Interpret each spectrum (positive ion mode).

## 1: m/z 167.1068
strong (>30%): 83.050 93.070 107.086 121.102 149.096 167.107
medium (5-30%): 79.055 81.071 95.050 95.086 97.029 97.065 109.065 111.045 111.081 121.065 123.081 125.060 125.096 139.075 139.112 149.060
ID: C10H15O2+; most likely C10H14O2 as [M+H]+. No structure assigned. Estimated probability 0.78. RT 0.1 min.
Assigned peaks: 79.055 C6H7+ (C4H8O2 lost); 81.071 C6H9+ (C4H6O2 lost); 83.050 C5H7O+ (C5H8O lost); 93.070 C7H9+ (C3H6O2 lost); 95.050 C6H7O+ (C4H8O lost); 95.086 C7H11+ (C3H4O2 lost); 97.029 C5H5O2+ (C5H10 lost); 97.065 C6H9O+ (C4H6O lost); 107.086 C8H11+ (C2H4O2 lost); 109.065 C7H9O+ (C3H6O lost); 111.045 C6H7O2+ (C4H8 lost); 111.081 C7H11O+ (C3H4O lost); 121.065 C8H9O+ (C2H6O lost); 125.060 C7H9O2+ (C3H6 lost); 125.096 C8H13O+ (C2H2O lost); 139.075 C8H11O2+ (C2H4 lost); 139.112 C9H15O+ (CO lost); 167.107 C10H15O2+ precursor

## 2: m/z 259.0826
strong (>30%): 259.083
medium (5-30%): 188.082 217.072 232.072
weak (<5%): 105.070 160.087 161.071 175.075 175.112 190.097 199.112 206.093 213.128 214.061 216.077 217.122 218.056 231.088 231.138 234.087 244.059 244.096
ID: C12H11N4O3+; most likely C12H10N4O3 as [M+H]+. No structure assigned. Estimated probability 0.82. RT 0.3 min.
Assigned peaks: 105.070 C8H9+; 160.087 C9H10N3+ (C3HNO3 lost); 161.071 C9H9N2O+ (C3H2N2O2 lost); 188.082 C10H10N3O+ (C2HNO2 lost); 214.061 C11H8N3O2+ (CH3NO lost); 216.077 C11H10N3O2+ (HNCO lost); 217.072 C10H9N4O2+ (C2H2O lost); 218.056 C10H8N3O3+ (C2H3N lost); 231.088 C11H11N4O2+ (CO lost); 232.072 C11H10N3O3+ (HCN lost); 244.059 C11H8N4O3+•; 259.083 C12H11N4O3+ precursor

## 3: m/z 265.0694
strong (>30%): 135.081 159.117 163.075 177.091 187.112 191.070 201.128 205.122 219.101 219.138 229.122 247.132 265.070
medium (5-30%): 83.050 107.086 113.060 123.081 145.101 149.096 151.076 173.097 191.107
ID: Composition C12H10N4NaO2+; not identified further. Another ion of the same compound would help confirm this. Some main peaks are unassigned, so the spectrum may be mixed. RT 0.5 min.

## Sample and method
Organism listed for the study: Bacillariophyta
Mass spectrometer: Q Exactive
Study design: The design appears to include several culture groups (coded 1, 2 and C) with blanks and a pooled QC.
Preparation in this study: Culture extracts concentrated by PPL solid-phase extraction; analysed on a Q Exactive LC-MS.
Sample metadata: extract: PPL solid-phase extraction
Title: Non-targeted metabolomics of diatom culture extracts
